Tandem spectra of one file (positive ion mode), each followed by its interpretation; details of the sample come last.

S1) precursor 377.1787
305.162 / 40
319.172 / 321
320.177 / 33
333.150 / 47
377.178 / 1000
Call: Best ion formula, uncertain: C15H30NaO9+. RT = 212 s.
Annotated peaks: 377.178 precursor | 333.150 C13H26NaO8+ (C2H4O lost) | 305.162 C14H25O7+ (CH5NaO2 lost)

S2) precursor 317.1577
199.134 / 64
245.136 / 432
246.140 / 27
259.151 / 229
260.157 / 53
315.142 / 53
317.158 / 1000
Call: Ranked ion formulas (unconfirmed): C19H22FO3+ (100% of fragment height). RT = 225 s

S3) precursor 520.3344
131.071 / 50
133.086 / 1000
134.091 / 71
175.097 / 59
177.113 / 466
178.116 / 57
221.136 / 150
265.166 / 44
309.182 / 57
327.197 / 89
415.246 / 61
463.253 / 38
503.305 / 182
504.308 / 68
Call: Likely undecaethylene glycol, OCCOCCOCCOCCOCCOCCOCCOCCOCCOCCOCCO (C22H46O12, [M+NH4]+). RT = 227 s.
Annotated peaks: 503.305 C22H47O12+ (NH3 lost) | 265.166 C12H25O6+ (*CCOCCOCCOCCOCCOCCO) | 221.136 C10H21O5+ (*CCOCCOCCOCCOCCO) | 177.113 C8H17O4+ (*CCOCCOCCOCCO) | 175.097 C8H15O4+ | 133.086 C6H13O3+ (*CCOCCOCCO) | 131.071 C6H11O3+
Ranked candidates for C22H46O12 [M+NH4]+: undecaethylene glycol, OCCOCCOCCOCCOCCOCCOCCOCCOCCOCCOCCO: 0.85 | other: 0.15

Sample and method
Study organism: Homo sapiens
Acquired on: maXis
Health: no asthma
Material: child mattress dust
Data set: Mattress Dust
Accession: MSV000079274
